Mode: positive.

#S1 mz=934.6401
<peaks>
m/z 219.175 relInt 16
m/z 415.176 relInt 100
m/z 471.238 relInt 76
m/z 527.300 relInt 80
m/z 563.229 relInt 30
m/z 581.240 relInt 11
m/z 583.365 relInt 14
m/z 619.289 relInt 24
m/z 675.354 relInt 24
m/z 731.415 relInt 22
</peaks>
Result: Tentatively CC(C)(C)c1cc(CCC(=O)OCC(CO)(COC(=O)CCc2cc(C(C)(C)C)c(O)c(C(C)(C)C)c2)COC(=O)CCc2cc(C(C)(C)C)c(O)c(C(C)(C)C)c2)cc(C(C)(C)C)c1O (C56H84O10, [M+NH4]+). RT = 2456 s.
Peak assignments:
  m/z 219.175 C15H23O+
  m/z 415.176 C23H27O7+
  m/z 471.238 C27H35O7+
  m/z 527.300 C31H43O7+
  m/z 581.240 C32H37O10+
  m/z 583.365 C35H51O7+
Chance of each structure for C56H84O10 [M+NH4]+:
  CC(C)(C)c1cc(CCC(=O)OCC(CO)(COC(=O)CCc2cc(C(C)(C)C)c(O)c(C(C)(C)C)c2)COC(=O)CCc2cc(C(C)(C)C)c(O)c(C(C)(C)C)c2)cc(C(C)(C)C)c1O: 69%
  something else: 31%

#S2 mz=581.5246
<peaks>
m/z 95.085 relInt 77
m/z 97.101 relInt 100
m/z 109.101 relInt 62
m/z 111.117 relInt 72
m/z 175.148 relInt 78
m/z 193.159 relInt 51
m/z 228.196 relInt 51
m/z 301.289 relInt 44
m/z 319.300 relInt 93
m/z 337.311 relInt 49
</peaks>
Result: Ranked ion formulas (unconfirmed): C35H69N2O4+ (100% of fragment height). Under C35H69N2O4+: main product ions: 337.311 C22H41O2+, 319.300 C22H39O+, 301.289 C22H37+, 228.196 C13H26NO2+, 193.159 C13H21O+, 175.148 C13H19+, 111.117 C8H15+, 109.101 C8H13+, 97.101 C7H13+, 95.085 C7H11+. RT = 2084 s

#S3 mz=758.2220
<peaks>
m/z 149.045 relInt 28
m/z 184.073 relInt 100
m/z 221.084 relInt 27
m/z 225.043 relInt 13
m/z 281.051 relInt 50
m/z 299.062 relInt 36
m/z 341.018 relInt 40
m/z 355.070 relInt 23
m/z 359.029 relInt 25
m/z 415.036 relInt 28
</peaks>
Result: Fragments with one fitting formula: 149.045 C5H9O5+. RT = 2364 s

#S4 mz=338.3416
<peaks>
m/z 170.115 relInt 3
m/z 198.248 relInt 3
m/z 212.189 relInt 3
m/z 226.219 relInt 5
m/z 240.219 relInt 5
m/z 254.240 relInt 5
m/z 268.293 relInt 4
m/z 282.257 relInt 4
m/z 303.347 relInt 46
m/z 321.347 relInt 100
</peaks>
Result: The ion is C22H44NO+. A better scan would help confirm this. Some main peaks are unassigned, so the spectrum may be mixed. RT = 2437 s

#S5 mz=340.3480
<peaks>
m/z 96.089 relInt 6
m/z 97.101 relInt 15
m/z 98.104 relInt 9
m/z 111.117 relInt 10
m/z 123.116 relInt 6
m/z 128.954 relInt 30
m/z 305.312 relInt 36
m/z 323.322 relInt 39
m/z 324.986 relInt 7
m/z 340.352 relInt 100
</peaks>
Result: Mass differences fit NH3 to 323.322, H2O + NH3 to 305.312. Fragments with one fitting formula: 123.116 C9H15+, 111.117 C8H15+, 97.101 C7H13+. RT = 2396 s

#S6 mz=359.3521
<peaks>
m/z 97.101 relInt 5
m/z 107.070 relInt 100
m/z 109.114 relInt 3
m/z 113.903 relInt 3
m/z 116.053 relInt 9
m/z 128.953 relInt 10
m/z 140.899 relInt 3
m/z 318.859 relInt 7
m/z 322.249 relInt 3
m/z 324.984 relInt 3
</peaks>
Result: Ranked ion formulas (unconfirmed): C22H47O3+ (39% of fragment height). Top candidate: [M+H]+ of C22H46O3. Under C22H47O3+: fragments: 107.070 C4H11O3+, 97.101 C7H13+. RT = 2446 s

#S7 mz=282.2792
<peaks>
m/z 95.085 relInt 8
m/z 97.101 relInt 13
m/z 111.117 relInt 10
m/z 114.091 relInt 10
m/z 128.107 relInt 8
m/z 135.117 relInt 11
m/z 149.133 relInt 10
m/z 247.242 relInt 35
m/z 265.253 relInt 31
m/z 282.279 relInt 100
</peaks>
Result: A weak lead: FA 18:1 amide, C18H35NO, [M+H]+. RT = 2183 s.
Peak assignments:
  m/z 95.085 C7H11+
  m/z 97.101 C7H13+
  m/z 111.117 C8H15+
  m/z 114.091 C6H12NO+
  m/z 128.107 C7H14NO+
  m/z 135.117 C10H15+
  m/z 149.133 C11H17+
  m/z 247.242 C18H31+ loss of H2O + NH3
  m/z 265.253 C18H33O+ loss of NH3
  m/z 282.279 C18H36NO+ (precursor)

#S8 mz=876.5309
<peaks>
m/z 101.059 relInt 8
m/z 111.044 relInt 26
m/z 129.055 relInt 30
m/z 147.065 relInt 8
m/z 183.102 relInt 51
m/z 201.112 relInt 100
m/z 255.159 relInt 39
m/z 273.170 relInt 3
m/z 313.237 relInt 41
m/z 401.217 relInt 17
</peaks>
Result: Fragments with one fitting formula: 129.055 C6H9O3+, 111.044 C6H7O2+. RT = 2097 s

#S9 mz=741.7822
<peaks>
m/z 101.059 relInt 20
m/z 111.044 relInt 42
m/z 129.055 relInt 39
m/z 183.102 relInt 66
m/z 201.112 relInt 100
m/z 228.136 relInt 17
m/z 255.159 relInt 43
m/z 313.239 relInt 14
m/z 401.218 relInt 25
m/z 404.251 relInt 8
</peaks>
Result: Fragments with one fitting formula: 129.055 C6H9O3+, 111.044 C6H7O2+. RT = 2284 s

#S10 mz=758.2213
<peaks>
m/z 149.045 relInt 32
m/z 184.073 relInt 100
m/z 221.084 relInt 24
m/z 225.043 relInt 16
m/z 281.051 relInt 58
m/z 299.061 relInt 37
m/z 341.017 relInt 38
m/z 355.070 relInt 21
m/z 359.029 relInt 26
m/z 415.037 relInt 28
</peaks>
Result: Fragments with one fitting formula: 149.045 C5H9O5+. RT = 2301 s

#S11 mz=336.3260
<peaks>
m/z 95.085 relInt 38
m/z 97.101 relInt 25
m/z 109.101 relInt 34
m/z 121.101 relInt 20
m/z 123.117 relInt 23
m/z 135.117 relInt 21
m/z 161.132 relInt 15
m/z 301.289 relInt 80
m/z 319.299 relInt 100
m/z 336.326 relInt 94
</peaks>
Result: A weak lead: FA 22:2 amide, C22H41NO, [M+H]+. RT = 2126 s.
Peak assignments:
  m/z 95.085 C7H11+
  m/z 97.101 C7H13+
  m/z 109.101 C8H13+
  m/z 121.101 C9H13+
  m/z 123.117 C9H15+
  m/z 135.117 C10H15+
  m/z 161.132 C12H17+
  m/z 301.289 C22H37+ loss of H2O + NH3
  m/z 319.299 C22H39O+ loss of NH3
  m/z 336.326 C22H42NO+ (precursor)

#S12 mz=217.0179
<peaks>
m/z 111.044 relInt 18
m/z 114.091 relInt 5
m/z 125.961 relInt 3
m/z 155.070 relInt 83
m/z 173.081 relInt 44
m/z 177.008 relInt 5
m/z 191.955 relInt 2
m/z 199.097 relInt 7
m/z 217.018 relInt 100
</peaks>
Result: Fragments with one fitting formula: 111.044 C6H7O2+. RT = 2463 s

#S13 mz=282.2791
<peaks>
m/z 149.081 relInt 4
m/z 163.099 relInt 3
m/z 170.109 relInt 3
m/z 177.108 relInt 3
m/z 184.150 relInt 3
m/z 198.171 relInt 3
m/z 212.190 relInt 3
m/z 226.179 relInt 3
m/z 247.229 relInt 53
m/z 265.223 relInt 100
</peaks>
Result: Best ion formula, uncertain: C18H36NO+. Some main peaks are unassigned, so the spectrum may be mixed. RT = 2316 s

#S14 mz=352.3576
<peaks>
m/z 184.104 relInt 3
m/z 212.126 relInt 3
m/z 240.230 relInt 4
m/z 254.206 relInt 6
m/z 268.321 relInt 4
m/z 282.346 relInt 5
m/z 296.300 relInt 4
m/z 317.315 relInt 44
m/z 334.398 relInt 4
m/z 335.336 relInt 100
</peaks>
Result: The ion is C23H46NO+. A better scan would help confirm this. RT = 2528 s

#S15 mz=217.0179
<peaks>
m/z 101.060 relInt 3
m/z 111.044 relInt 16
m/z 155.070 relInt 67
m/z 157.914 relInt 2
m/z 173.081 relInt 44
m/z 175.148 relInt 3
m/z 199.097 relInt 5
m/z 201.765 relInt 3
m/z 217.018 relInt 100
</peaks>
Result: Fragments with one fitting formula: 111.044 C6H7O2+. RT = 2336 s

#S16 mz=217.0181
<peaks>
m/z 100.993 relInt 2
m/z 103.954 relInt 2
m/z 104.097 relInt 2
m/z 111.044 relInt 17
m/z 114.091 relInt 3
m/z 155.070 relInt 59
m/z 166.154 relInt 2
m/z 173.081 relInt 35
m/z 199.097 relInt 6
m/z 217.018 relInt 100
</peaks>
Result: Fragments with one fitting formula: 111.044 C6H7O2+. RT = 2160 s

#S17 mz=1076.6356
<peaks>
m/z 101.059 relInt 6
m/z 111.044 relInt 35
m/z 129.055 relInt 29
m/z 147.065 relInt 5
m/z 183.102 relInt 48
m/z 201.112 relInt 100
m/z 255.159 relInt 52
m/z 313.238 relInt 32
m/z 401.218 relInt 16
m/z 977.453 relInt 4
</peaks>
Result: Fragments with one fitting formula: 129.055 C6H9O3+, 111.044 C6H7O2+. RT = 2133 s

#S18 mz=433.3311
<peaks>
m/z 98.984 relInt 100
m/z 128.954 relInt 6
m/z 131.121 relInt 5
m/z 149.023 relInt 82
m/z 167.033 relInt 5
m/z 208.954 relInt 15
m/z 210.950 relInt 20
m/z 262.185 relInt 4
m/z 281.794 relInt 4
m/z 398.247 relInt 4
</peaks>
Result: Best ion formula, uncertain: C27H45O4+. Some main peaks are unassigned, so the spectrum may be mixed. RT = 2417 s

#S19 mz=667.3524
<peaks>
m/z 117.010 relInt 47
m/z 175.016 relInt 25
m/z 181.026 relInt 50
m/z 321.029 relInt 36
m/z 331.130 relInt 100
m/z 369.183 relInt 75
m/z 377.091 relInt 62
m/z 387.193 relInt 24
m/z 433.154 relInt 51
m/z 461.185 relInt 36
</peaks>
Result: Ranked ion formulas (unconfirmed): C35H57O8P2+ (100% of fragment height). RT = 2318 s

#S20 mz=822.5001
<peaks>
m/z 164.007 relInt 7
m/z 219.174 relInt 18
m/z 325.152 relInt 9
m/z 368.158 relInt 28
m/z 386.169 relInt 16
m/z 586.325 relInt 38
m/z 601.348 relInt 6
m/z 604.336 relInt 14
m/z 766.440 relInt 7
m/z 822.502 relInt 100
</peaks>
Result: Likely formula C48H69N3O7 ([M+Na]+, ion C48H69N3NaO7+). RT = 2556 s.
Peak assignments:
  m/z 164.007 C4H3N3NaO3+
  m/z 219.174 C15H23O+
  m/z 325.152 C17H22N2NaO3+
  m/z 368.158 C18H23N3NaO4+
  m/z 386.169 C18H25N3NaO5+
  m/z 586.325 C33H45N3NaO5+
  m/z 766.440 C44H61N3NaO7+ loss of C4H8
  m/z 822.502 C48H69N3NaO7+ (precursor)
Chance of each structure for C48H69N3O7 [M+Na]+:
  CC(C)(C)c1cc(Cn2c(=O)n(Cc3cc(C(C)(C)C)c(O)c(C(C)(C)C)c3)c(=O)n(Cc3cc(C(C)(C)C)c(O)c(C(C)(C)CO)c3)c2=O)cc(C(C)(C)C)c1O (in silico): 7%
  CC(C)(C)c1cc(Cn2c(=O)n(Cc3cc(C(C)(C)C)c(O)c(C(C)(C)C)c3)c(=O)n(C(O)c3cc(C(C)(C)C)c(O)c(C(C)(C)C)c3)c2=O)cc(C(C)(C)C)c1O (in silico): 4%
  CC(C)(C)c1cc(Cn2c(=O)n(Cc3cc(C(C)(C)C)c(O)c(C(C)(C)C)c3)c(=O)n(Cc3cc(C(C)(C)C)c(O)c(C(C)(C)C)c3O)c2=O)cc(C(C)(C)C)c1O (in silico): 4%
  something else: 85%

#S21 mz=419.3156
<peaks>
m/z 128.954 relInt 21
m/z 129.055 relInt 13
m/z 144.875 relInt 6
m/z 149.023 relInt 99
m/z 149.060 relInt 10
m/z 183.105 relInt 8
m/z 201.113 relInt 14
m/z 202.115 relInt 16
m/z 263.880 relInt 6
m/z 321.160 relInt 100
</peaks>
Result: The ion is C26H43O4+. RT = 2503 s

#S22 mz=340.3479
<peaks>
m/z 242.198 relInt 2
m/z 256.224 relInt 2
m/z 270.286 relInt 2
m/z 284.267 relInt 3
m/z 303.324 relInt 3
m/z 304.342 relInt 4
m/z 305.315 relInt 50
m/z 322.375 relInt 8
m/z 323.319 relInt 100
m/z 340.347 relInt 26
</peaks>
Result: A weak lead: FA 22:1 amide, C22H43NO, [M+H]+. What was isolated is the M+2 isotope of that ion. RT = 2254 s

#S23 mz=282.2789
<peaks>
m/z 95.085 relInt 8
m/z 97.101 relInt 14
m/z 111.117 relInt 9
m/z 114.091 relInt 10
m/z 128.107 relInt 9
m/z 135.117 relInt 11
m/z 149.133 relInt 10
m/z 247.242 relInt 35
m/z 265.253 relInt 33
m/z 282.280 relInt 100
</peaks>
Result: A weak lead: FA 18:1 amide, C18H35NO, [M+H]+. RT = 2247 s.
Peak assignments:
  m/z 95.085 C7H11+
  m/z 97.101 C7H13+
  m/z 111.117 C8H15+
  m/z 114.091 C6H12NO+
  m/z 128.107 C7H14NO+
  m/z 135.117 C10H15+
  m/z 149.133 C11H17+
  m/z 247.242 C18H31+ loss of H2O + NH3
  m/z 265.253 C18H33O+ loss of NH3
  m/z 282.280 C18H36NO+ (precursor)

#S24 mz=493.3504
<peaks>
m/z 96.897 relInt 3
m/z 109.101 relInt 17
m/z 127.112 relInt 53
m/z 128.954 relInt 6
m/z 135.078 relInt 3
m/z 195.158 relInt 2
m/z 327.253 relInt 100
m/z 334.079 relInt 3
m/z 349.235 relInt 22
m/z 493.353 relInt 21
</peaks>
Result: Best ion formula, uncertain: C27H50NaO6+. RT = 2546 s.
Peak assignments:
  m/z 109.101 C8H13+
  m/z 127.112 C8H15O+
  m/z 327.253 C19H35O4+
  m/z 349.235 C19H34NaO4+
  m/z 493.353 C27H50NaO6+ (precursor)

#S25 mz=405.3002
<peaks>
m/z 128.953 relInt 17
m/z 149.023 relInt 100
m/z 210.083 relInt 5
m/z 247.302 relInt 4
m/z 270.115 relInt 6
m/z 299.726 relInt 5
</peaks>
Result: Best ion formula, uncertain: C25H41O4+. A better scan would help confirm this. RT = 2072 s.
Peak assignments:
  m/z 149.023 C8H5O3+

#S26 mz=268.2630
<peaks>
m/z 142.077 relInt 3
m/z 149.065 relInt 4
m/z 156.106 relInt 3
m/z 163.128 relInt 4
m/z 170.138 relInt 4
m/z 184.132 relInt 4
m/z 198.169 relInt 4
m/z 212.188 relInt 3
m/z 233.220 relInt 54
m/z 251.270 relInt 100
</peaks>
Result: The ion is C17H34NO+. A better scan would help confirm this. Some main peaks are unassigned, so the spectrum may be mixed. RT = 2265 s

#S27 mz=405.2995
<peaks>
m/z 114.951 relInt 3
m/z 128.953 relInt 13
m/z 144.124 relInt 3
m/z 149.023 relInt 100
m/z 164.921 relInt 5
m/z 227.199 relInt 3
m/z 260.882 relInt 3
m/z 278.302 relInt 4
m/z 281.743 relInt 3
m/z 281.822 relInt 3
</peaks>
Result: Ranked ion formulas (unconfirmed): C25H41O4+ (33% of fragment height). RT = 2140 s

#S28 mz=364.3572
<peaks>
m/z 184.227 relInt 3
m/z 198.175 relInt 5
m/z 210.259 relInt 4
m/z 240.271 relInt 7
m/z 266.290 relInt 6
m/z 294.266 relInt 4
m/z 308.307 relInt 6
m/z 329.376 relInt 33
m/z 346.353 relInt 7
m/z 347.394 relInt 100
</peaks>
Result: The ion is C24H46NO+. A better scan would help confirm this. Some main peaks are unassigned, so the spectrum may be mixed. RT = 2406 s

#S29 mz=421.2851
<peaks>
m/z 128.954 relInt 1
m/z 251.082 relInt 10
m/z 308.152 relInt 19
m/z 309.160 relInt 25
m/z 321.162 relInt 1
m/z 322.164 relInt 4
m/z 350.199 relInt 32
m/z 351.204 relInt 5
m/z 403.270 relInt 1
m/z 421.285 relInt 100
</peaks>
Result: [M+H]+ of C27H36N2O2; a weak lead is 1-(2-ethylhexylamino)-4-(pentylamino)anthracene-9,10-dione, CCCCCNc1ccc(NCC(CC)CCCC)c2c1C(=O)c1ccccc1C2=O or something close to it. RT = 2483 s.
Peak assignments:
  m/z 251.082 C15H11N2O2+
  m/z 308.152 C19H20N2O2+•
  m/z 309.160 C19H21N2O2+
  m/z 350.199 C22H26N2O2+•
  m/z 421.285 C27H37N2O2+ (precursor)
Chance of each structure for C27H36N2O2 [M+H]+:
  CCCCCCCCNc1ccc(NCCCCC)c2c1C(=O)c1ccccc1C2=O (in silico): 14%
  1-(2-ethylhexylamino)-4-(pentylamino)anthracene-9,10-dione, CCCCCNc1ccc(NCC(CC)CCCC)c2c1C(=O)c1ccccc1C2=O: 6%
  CCCCC(CC)CNc1ccc(NCCC(C)C)c2c1C(=O)c1ccccc1C2=O: 4%
  something else: 76%

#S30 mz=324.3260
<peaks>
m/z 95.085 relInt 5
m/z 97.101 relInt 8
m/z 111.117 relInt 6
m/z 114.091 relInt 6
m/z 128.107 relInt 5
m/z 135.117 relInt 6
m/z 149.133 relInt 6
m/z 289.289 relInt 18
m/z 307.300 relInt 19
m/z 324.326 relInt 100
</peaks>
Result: Likely formula C21H41NO ([M+H]+, ion C21H42NO+). RT = 2078 s.
Peak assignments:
  m/z 95.085 C7H11+
  m/z 97.101 C7H13+
  m/z 111.117 C8H15+
  m/z 114.091 C6H12NO+
  m/z 128.107 C7H14NO+
  m/z 135.117 C10H15+
  m/z 149.133 C11H17+
  m/z 289.289 C21H37+ loss of H2O + NH3
  m/z 307.300 C21H39O+ loss of NH3
  m/z 324.326 C21H42NO+ (precursor)

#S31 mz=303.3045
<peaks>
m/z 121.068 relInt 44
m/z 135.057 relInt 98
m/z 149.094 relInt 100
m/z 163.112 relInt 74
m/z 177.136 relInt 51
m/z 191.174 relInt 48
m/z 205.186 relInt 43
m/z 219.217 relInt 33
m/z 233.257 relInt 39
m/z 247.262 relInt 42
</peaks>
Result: The ion is C22H39+. A better scan would help confirm this. Some main peaks are unassigned, so the spectrum may be mixed. RT = 2260 s

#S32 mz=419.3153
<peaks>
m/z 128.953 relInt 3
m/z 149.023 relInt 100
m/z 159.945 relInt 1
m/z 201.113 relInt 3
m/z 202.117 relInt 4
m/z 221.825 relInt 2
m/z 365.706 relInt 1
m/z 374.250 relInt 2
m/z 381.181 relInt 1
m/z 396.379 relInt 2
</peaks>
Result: Likely formula C26H42O4 ([M+H]+, ion C26H43O4+). RT = 2439 s.
Peak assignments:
  m/z 149.023 C8H5O3+
Chance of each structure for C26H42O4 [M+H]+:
  Diisononyl phthalate, CC(C)CCCCCCOC(=O)c1ccccc1C(=O)OCCCCCCC(C)C: 30%
  Octyl decyl phthalate, CCCCCCCCCCOC(=O)c1ccccc1C(=O)OCCCCCCCC: 5%
  2-O-(5-methylhexyl) 1-O-undecyl benzene-1,2-dicarboxylate, CCCCCCCCCCCOC(=O)c1ccccc1C(=O)OCCCCC(C)C: 5%
  1-O-dodecyl 2-O-(4-methylpentyl) benzene-1,2-dicarboxylate, CCCCCCCCCCCCOC(=O)c1ccccc1C(=O)OCCCC(C)C: 5%
  Dinonyl phthalate, CCCCCCCCCOC(=O)c1ccccc1C(=O)OCCCCCCCCC: 4%
  something else: 51%

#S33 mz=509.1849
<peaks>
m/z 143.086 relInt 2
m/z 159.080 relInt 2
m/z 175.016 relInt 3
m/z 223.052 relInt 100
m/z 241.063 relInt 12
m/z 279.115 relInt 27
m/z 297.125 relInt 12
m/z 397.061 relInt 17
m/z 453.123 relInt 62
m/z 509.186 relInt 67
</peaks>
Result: Likely metal adduct ion. RT = 2246 s

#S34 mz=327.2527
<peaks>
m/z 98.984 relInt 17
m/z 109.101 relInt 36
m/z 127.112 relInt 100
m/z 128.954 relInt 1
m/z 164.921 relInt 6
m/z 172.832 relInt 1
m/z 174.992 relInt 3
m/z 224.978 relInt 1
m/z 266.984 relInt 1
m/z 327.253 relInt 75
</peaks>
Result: Best ion formula, uncertain: C19H35O4+. This spectrum alone may not be enough to confirm it. RT = 2552 s.
Peak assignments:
  m/z 109.101 C8H13+
  m/z 127.112 C8H15O+
  m/z 327.253 C19H35O4+ (precursor)

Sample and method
Source: Homo sapiens
Mass spectrometer: LTQ Orbitrap Velos
Sample metadata: treatment: icMERS-CoV infection; material: Calu-3 2B4 cells; time: 12 hours; method: lipidomics, positive mode
Project: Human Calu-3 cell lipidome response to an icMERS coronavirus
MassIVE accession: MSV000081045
